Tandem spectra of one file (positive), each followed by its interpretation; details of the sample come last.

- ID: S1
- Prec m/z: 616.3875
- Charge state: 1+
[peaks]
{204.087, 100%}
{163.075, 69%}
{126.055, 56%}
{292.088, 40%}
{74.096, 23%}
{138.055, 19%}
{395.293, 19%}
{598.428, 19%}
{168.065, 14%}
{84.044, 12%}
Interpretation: Small ions: 168.065 C8H10NO3+, 138.055 C7H8NO2+, 126.055 C6H8NO2+, 84.044 C4H6NO+, 74.096 C4H12N+. No confident formula. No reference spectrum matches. Retention time: 13.4 min.

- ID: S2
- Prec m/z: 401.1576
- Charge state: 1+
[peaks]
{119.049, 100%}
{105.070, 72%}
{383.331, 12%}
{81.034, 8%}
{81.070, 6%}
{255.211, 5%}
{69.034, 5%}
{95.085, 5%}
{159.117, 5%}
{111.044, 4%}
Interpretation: C22H25O7+; most likely C22H24O7 as [M+H]+. No structure assigned. Retention time: 13.4 min.
Assigned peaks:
m/z 159.117 C12H15+
m/z 119.049 C8H7O+
m/z 111.044 C6H7O2+
m/z 105.070 C8H9+
m/z 95.085 C7H11+
m/z 81.070 C6H9+
m/z 81.034 C5H5O+
m/z 69.034 C4H5O+

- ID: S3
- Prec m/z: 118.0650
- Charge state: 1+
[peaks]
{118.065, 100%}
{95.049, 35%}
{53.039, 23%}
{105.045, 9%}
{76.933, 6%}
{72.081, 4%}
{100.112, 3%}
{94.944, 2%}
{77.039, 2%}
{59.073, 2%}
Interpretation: Ion formula C8H8N+; adduct and structure open. Retention time: 13.4 min.

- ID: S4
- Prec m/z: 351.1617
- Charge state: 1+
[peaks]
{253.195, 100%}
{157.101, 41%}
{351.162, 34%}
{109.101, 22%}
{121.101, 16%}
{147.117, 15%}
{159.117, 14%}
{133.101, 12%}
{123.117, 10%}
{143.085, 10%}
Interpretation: Ion formula probably C19H27O4S+. Retention time: 13.4 min.
Assigned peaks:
m/z 351.162 precursor
m/z 253.195 C19H25+ loss of H2O4S
m/z 159.117 C12H15+
m/z 157.101 C12H13+
m/z 147.117 C11H15+
m/z 143.085 C11H11+
m/z 133.101 C10H13+
m/z 123.117 C9H15+
m/z 121.101 C9H13+
m/z 109.101 C8H13+

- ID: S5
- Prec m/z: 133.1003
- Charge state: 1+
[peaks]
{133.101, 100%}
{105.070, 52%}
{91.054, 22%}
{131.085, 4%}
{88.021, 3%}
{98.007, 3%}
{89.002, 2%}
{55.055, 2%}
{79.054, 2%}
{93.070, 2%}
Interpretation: Precursor loses C2H4 to 105.070, C3H6 to 91.054. Small ions: 131.085 C10H11+, 105.070 C8H9+, 91.054 C7H7+. No confident formula. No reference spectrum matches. Retention time: 13.4 min.

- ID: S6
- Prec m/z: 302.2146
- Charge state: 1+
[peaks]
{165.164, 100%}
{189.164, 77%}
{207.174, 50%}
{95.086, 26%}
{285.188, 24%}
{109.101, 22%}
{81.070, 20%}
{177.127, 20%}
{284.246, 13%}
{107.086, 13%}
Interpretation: Ion formula probably C16H32NO2S+. Retention time: 13.5 min.
Assigned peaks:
m/z 285.188 C16H29O2S+ loss of NH3
m/z 207.174 C14H23O+ loss of C2H9NOS
m/z 189.164 C14H21+
m/z 165.164 C12H21+
m/z 109.101 C8H13+
m/z 107.086 C8H11+
m/z 95.086 C7H11+
m/z 81.070 C6H9+

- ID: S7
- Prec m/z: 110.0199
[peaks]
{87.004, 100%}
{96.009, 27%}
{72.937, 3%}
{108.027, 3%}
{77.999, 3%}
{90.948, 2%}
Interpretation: Likely magnesium adduct ion: MgC2H4N3O+. Retention time: 13.5 min.

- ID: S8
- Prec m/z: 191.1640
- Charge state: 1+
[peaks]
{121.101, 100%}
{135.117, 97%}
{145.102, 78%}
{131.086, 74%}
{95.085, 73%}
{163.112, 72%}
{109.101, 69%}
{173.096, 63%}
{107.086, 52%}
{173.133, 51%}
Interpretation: Ion formula probably C10H23O3+. Retention time: 13.5 min.

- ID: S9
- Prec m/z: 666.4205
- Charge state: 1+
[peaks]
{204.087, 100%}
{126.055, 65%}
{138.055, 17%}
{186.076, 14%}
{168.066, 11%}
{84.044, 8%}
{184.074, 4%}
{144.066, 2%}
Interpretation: Formula candidates: C36H60NO10+ (93% of fragment height). Assuming C36H60NO10+: main product ions: 204.087 C8H14NO5+, 186.076 C8H12NO4+, 168.066 C8H10NO3+. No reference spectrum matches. Retention time: 13.5 min.

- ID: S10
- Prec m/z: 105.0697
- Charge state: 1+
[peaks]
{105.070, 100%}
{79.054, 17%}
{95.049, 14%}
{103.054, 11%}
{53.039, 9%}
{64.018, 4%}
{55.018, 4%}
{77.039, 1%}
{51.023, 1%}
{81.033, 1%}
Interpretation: Ion formula C8H9+; adduct and structure open. Retention time: 13.5 min.

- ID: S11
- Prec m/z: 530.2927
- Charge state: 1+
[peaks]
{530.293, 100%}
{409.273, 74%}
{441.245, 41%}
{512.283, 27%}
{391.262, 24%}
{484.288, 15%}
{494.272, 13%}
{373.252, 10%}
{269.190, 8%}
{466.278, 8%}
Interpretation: Ion formula probably C30H44NO5S+. Retention time: 13.5 min.
Assigned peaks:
m/z 530.293 precursor
m/z 512.283 C30H42NO4S+ loss of H2O
m/z 494.272 C30H40NO3S+ loss of 2 H2O
m/z 484.288 C29H42NO3S+ loss of CH2O2
m/z 466.278 C29H40NO2S+ loss of CH2O2 + H2O
m/z 441.245 C27H37O3S+ loss of C3H7NO2
m/z 409.273 C27H37O3+
m/z 391.262 C27H35O2+
m/z 373.252 C27H33O+
m/z 269.190 C19H25O+

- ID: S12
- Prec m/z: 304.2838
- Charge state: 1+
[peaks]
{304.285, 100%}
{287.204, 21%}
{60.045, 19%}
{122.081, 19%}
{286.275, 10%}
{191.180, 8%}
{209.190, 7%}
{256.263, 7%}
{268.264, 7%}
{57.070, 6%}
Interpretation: Precursor loses H2O to 286.275, 2 H2O to 268.264. Small ions: 122.081 C4H12NO3+, 60.045 C2H6NO+, 57.070 C4H9+. No confident formula. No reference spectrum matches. Retention time: 13.5 min.

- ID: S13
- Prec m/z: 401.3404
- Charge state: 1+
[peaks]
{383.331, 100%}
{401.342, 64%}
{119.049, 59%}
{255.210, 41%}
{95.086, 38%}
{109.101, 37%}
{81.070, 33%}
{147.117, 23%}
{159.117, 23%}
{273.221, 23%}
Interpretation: Small ions: 159.117 C12H15+, 147.117 C11H15+, 109.101 C8H13+, 95.086 C7H11+, 81.070 C6H9+. No confident formula. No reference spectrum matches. Retention time: 13.5 min.

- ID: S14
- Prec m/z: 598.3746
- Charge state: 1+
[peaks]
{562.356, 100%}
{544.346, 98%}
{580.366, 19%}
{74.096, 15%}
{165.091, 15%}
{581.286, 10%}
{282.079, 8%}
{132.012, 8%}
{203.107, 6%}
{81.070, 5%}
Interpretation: Small ions: 165.091 C10H13O2+, 81.070 C6H9+, 74.096 C4H12N+. No confident formula. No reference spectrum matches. Retention time: 13.5 min.

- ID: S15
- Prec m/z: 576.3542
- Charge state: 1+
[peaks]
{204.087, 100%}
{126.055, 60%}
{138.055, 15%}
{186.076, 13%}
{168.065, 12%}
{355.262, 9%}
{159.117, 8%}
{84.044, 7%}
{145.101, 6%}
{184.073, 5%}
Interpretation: Small ions: 168.065 C8H10NO3+, 159.117 C12H15+, 145.101 C11H13+, 138.055 C7H8NO2+, 126.055 C6H8NO2+, 84.044 C4H6NO+. Formula candidates: C32H50NO8+ (95% of fragment height). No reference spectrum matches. Retention time: 13.5 min.

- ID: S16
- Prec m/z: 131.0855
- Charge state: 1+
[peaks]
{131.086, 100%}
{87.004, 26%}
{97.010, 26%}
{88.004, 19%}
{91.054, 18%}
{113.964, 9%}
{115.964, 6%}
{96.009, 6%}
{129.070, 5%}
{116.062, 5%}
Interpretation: Ion formula probably C10H11+. Retention time: 13.6 min.

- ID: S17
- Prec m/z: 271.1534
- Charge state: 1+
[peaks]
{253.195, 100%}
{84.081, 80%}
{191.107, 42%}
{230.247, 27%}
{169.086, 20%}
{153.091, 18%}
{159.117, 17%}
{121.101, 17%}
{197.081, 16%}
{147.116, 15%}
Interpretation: Small ions: 169.086 C9H13O3+, 147.116 C11H15+, 121.101 C9H13+, 84.081 C5H10N+. No confident formula. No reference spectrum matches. Retention time: 13.6 min.

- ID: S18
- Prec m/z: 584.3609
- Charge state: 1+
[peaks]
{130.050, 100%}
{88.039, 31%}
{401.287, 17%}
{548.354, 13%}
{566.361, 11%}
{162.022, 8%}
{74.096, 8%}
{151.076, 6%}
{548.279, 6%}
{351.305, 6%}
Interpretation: Formula candidates: C31H54NO7S+ (84% of fragment height). If right, neutral C31H53NO7S, [M+H]+. Assuming C31H54NO7S+: fragments: 401.287 C26H41OS+, 351.305 C26H39+, 162.022 C5H8NO3S+, 151.076 C9H11O2+, 130.050 C5H8NO3+, 88.039 C3H6NO2+, 74.096 C4H12N+. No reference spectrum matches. Retention time: 13.6 min.

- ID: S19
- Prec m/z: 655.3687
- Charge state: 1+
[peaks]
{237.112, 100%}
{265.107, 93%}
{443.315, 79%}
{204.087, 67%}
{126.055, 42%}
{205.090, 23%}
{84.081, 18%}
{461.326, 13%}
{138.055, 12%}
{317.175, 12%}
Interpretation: Small ions: 138.055 C7H8NO2+, 126.055 C6H8NO2+, 84.081 C5H10N+. No confident formula. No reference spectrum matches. Retention time: 13.6 min.

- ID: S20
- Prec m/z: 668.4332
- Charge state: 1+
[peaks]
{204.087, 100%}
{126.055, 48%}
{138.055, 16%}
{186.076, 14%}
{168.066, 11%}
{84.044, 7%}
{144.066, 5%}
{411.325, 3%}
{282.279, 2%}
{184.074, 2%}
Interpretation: Ion formula probably C32H58N7O8+. The call may need more than this one scan. Retention time: 13.6 min.
Assigned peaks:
m/z 204.087 C8H14NO5+
m/z 186.076 C8H12NO4+
m/z 168.066 C8H10NO3+
m/z 144.066 C6H10NO3+
m/z 138.055 C7H8NO2+
m/z 126.055 C6H8NO2+
m/z 84.044 C4H6NO+

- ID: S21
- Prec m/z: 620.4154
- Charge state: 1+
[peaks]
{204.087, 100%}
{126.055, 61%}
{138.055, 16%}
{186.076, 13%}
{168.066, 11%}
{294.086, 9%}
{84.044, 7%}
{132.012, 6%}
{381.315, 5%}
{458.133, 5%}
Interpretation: Ion formula probably C35H58NO8+. Retention time: 13.7 min.
Assigned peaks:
m/z 381.315 C27H41O+
m/z 204.087 C8H14NO5+
m/z 186.076 C8H12NO4+
m/z 168.066 C8H10NO3+
m/z 138.055 C7H8NO2+
m/z 126.055 C6H8NO2+
m/z 84.044 C4H6NO+

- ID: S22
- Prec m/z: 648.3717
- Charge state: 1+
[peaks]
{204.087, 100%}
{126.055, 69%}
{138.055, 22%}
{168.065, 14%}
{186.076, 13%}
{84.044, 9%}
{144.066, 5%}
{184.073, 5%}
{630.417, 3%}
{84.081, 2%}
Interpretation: Small ions: 168.065 C8H10NO3+, 138.055 C7H8NO2+, 126.055 C6H8NO2+, 84.044 C4H6NO+. Formula candidates: C33H55NNaO10+ (86% of fragment height). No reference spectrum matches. Retention time: 13.7 min.

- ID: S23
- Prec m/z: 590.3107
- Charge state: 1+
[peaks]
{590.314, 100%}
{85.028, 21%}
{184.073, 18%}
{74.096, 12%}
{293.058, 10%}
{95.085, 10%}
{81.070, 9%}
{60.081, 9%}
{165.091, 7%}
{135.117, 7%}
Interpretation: Small ions: 165.091 C10H13O2+, 135.117 C10H15+, 95.085 C7H11+, 85.028 C4H5O2+, 81.070 C6H9+, 74.096 C4H12N+, 60.081 C3H10N+. Formula candidates: C27H48N3O9S+ (100% of fragment height). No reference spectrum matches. Retention time: 13.7 min.

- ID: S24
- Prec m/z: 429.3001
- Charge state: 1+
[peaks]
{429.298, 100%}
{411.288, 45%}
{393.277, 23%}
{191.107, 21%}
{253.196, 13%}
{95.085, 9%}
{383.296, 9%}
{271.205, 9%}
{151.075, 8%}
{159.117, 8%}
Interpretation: Precursor loses CH2O2 to 383.296. Small ions: 159.117 C12H15+, 151.075 C9H11O2+, 95.085 C7H11+. No confident formula. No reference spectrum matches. Retention time: 13.7 min.

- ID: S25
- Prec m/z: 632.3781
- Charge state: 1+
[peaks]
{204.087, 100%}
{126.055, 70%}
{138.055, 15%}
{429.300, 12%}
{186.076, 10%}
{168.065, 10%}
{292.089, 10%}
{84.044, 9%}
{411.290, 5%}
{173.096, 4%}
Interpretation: Ion formula probably C35H54NO9+. Retention time: 13.7 min.
Assigned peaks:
m/z 429.300 C27H41O4+
m/z 411.290 C27H39O3+
m/z 204.087 C8H14NO5+
m/z 186.076 C8H12NO4+
m/z 173.096 C12H13O+
m/z 168.065 C8H10NO3+
m/z 138.055 C7H8NO2+
m/z 126.055 C6H8NO2+
m/z 84.044 C4H6NO+

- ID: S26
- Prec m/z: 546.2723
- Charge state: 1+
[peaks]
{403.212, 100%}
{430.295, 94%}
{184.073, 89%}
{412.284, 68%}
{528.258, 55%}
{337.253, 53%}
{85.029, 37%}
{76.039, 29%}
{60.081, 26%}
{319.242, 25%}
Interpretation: Small ions: 85.029 C4H5O2+, 76.039 C2H6NO2+, 60.081 C3H10N+. No confident formula. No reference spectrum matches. Retention time: 13.7 min.

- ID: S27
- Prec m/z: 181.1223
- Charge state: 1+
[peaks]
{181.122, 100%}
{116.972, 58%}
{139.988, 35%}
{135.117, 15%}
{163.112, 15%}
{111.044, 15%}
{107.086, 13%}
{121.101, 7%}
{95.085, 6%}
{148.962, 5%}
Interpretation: C11H17O2+; most likely C11H16O2 as [M+H]+. No structure assigned. Retention time: 13.7 min.

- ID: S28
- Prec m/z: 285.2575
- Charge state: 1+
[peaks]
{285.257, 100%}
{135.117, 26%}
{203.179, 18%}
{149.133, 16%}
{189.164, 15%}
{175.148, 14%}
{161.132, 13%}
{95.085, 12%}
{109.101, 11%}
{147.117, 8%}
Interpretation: [M+H-2H2O]+ of C21H36O2; best candidate, uncertain: pregnanediol, CC(O)C1CCC2C3CCC4CC(O)CCC4(C)C3CCC12C. Retention time: 13.8 min.
Candidates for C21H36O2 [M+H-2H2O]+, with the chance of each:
pregnanediol, CC(O)C1CCC2C3CCC4CC(O)CCC4(C)C3CCC12C (0.52)
none of these (0.48)
Assigned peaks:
m/z 285.257 precursor
m/z 203.179 C15H23+ loss of C6H10
m/z 189.164 C14H21+ loss of C7H12
m/z 175.148 C13H19+
m/z 161.132 C12H17+
m/z 149.133 C11H17+
m/z 147.117 C11H15+
m/z 135.117 C10H15+
m/z 109.101 C8H13+
m/z 95.085 C7H11+

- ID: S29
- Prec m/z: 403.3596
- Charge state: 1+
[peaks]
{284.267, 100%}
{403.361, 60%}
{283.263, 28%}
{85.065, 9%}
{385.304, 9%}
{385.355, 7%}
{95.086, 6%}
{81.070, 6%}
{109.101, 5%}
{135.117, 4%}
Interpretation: Small ions: 95.086 C7H11+, 85.065 C5H9O+, 81.070 C6H9+. No confident formula. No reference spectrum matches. Retention time: 13.8 min.

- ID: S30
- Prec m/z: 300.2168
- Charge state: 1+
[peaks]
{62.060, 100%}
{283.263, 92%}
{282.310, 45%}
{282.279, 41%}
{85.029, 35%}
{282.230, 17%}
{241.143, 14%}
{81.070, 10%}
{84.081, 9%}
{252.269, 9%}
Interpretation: Ion formula probably C16H30NO4+. A better scan would help confirm this. Retention time: 13.8 min.

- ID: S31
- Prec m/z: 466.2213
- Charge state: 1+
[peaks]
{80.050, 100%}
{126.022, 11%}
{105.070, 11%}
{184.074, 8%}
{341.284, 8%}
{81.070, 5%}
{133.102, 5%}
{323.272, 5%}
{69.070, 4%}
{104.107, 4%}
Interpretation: Ion formula probably C20H37NO9P+. A better scan would help confirm this. Retention time: 13.8 min.
Assigned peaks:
m/z 184.074 C5H15NO4P+
m/z 133.102 C10H13+
m/z 105.070 C8H9+
m/z 104.107 C5H14NO+
m/z 81.070 C6H9+
m/z 80.050 C5H6N+
m/z 69.070 C5H9+

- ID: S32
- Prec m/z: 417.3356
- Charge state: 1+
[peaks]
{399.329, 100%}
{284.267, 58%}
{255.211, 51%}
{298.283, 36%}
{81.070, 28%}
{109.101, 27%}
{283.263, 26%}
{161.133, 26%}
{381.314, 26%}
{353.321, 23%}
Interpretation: Ion formula C27H45O3+; adduct and structure open. Class: Steroids and steroid derivatives. Retention time: 13.8 min.
Candidates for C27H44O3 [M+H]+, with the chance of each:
Calcitriol, C=C1C(=CC=C2CCCC3(C)C2CCC3C(C)CCCC(C)(C)O)CC(O)CC1O (0.25)
Secalciferol, C=C1CCC(O)CC1=CC=C1CCCC2(C)C1CCC2C(C)CCC(O)C(C)(C)O (0.07)
none of these (0.68)
Assigned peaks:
m/z 381.314 C27H41O+ loss of 2 H2O
m/z 353.321 C26H41+ loss of CH2O2 + H2O
m/z 283.263 C18H35O2+
m/z 255.211 C19H27+
m/z 161.133 C12H17+
m/z 109.101 C8H13+
m/z 81.070 C6H9+

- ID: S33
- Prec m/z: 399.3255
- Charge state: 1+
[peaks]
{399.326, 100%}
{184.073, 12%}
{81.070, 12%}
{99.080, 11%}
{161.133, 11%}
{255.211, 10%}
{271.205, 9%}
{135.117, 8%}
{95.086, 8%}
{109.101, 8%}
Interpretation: Small ions: 161.133 C12H17+, 135.117 C10H15+, 109.101 C8H13+, 99.080 C6H11O+, 95.086 C7H11+, 81.070 C6H9+. No confident formula. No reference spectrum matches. Retention time: 13.8 min.

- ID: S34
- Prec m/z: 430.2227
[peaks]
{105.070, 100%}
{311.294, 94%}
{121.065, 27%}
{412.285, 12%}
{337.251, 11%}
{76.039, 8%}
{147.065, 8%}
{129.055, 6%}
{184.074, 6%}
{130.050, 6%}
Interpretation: Small ions: 147.065 C6H11O4+, 130.050 C5H8NO3+, 129.055 C6H9O3+, 121.065 C8H9O+, 105.070 C8H9+, 76.039 C2H6NO2+. No confident formula. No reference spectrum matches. Retention time: 13.8 min.

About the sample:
Organism: Homo sapiens
Material: meconium
Method: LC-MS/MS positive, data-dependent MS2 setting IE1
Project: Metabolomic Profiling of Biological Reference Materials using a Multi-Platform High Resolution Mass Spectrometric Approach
Keywords: Metabolomics, Biofluid
MassIVE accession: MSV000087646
